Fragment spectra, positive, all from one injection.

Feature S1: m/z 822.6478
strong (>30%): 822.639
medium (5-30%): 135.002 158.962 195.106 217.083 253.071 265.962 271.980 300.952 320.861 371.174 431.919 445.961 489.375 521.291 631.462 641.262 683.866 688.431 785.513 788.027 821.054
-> Ion formula probably C46H89NNaO9+. This ion alone may not settle the call. Some main peaks are unassigned, so the spectrum may be mixed. It comes off at 844 s.

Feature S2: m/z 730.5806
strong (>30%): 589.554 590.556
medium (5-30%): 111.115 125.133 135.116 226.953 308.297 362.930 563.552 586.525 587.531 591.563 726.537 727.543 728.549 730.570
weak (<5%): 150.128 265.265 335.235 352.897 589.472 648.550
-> Likely formula C41H80NO7P ([M+H]+, ion C41H81NO7P+). Class: Glycerophospholipids. (p = 0.81). It comes off at 871 s.
Peaks:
- m/z 111.115 C8H15+
- m/z 125.133 C9H17+
- m/z 135.116 C10H15+
- m/z 150.128 C10H16N+
- m/z 308.297 C20H38NO+
- m/z 586.525 C35H73NO3P+ (loss of C6H8O4)
- m/z 589.554 C39H73O3+ (loss of C2H8NO4P)
- m/z 730.570 C41H81NO7P+ (precursor)

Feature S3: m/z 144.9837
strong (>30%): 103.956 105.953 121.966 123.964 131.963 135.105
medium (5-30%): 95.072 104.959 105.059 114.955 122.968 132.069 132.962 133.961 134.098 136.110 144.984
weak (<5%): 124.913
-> Reads as inorganic or metal-containing ion. (p = 0.80). It comes off at 851 s.

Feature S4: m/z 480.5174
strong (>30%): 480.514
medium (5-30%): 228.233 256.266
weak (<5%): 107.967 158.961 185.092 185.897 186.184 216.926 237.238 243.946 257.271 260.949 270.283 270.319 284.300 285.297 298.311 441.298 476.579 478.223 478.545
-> Ion formula probably C32H66NO+. This scan alone may not settle the call. It comes off at 825 s.

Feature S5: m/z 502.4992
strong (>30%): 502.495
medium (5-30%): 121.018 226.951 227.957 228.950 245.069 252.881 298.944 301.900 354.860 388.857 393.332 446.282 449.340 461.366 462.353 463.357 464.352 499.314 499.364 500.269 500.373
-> Ion formula probably C32H65NNaO+. This ion alone may not settle the call. It comes off at 825 s.

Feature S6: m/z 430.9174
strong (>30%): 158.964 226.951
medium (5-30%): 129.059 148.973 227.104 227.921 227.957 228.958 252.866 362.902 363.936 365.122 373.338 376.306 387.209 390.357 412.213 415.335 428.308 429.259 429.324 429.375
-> Reads as inorganic or metal-containing ion. This scan alone may not settle the call. (p = 0.72). It comes off at 841 s.

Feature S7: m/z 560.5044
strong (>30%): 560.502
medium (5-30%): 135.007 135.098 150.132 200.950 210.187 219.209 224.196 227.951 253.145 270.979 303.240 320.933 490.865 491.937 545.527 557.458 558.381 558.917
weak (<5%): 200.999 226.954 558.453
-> The ion is C34H67NNaO3+. This ion alone may not settle the call. It comes off at 826 s.

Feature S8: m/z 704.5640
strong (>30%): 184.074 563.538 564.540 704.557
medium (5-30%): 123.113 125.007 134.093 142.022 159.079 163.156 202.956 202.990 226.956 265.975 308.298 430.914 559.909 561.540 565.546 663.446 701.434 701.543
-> Ion formula probably C39H79NO7P+. (p = 0.74). It comes off at 827 s.
Peaks:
- m/z 159.079 C11H11O+
- m/z 308.298 C20H38NO+
- m/z 561.540 C34H74O3P+ (loss of C5H5NO4)
- m/z 563.538 C37H71O3+ (loss of C2H8NO4P)
- m/z 704.557 C39H79NO7P+ (precursor)

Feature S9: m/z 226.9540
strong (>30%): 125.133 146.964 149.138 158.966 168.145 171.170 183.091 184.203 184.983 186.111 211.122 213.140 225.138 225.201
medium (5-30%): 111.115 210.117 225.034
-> No confident match or formula. It comes off at 834 s.

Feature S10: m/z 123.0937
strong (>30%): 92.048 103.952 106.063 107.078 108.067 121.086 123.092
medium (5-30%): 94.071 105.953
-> Ion formula probably C7H11N2+. This scan alone may not settle the call. It comes off at 843 s.

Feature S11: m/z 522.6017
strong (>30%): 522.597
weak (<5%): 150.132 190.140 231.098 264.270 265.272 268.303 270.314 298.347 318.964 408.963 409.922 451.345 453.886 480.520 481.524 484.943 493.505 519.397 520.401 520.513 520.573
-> Ion formula probably C36H76N+. This scan alone may not settle the call. It comes off at 830 s.

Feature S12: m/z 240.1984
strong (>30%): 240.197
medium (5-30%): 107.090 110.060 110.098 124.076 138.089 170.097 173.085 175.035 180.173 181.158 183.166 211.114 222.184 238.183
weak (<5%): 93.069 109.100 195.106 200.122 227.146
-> Ion formula probably C14H26NO2+. This scan alone may not settle the call. It comes off at 825 s.

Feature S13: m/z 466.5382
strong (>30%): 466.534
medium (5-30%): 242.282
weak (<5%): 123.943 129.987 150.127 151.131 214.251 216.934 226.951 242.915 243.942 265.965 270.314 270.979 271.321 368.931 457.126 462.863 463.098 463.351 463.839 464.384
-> Ion formula probably C32H68N+. This scan alone may not settle the call. It comes off at 862 s.

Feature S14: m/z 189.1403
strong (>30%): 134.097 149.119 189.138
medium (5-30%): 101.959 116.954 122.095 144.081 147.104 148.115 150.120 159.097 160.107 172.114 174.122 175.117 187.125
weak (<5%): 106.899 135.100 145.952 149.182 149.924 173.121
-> The ion is C12H17N2+. This scan alone may not settle the call. (p = 0.97). It comes off at 839 s.
Peaks:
- m/z 122.095 C8H12N+ (loss of C4H5N)
- m/z 134.097 C9H12N+ (loss of C3H5N)
- m/z 144.081 C10H10N+ (loss of C2H7N)
- m/z 189.138 C12H17N2+ (precursor)

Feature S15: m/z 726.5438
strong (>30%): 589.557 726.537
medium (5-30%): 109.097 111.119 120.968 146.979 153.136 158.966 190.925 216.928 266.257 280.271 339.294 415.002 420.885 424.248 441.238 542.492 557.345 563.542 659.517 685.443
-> Ion formula probably C39H78NNaO7P+. This ion alone may not settle the call. It comes off at 868 s.

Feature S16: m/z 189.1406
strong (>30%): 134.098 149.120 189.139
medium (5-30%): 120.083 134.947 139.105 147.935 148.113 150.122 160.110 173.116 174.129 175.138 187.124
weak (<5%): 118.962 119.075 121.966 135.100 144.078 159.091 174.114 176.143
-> The ion is C12H17N2+. This scan alone may not settle the call. (p = 0.97). It comes off at 871 s.
Peaks:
- m/z 148.113 C10H14N+ (loss of C2H3N)
- m/z 159.091 C10H11N2+ (loss of C2H6)
- m/z 160.110 C11H14N+ (loss of CH3N)
- m/z 189.139 C12H17N2+ (precursor)

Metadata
Source given for the study: mixed oral bacterial isolates
Instrument: maXis
Preparation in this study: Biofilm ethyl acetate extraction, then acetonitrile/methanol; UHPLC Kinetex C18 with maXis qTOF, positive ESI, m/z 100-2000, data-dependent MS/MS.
This injection: material: biofilm extract
Title: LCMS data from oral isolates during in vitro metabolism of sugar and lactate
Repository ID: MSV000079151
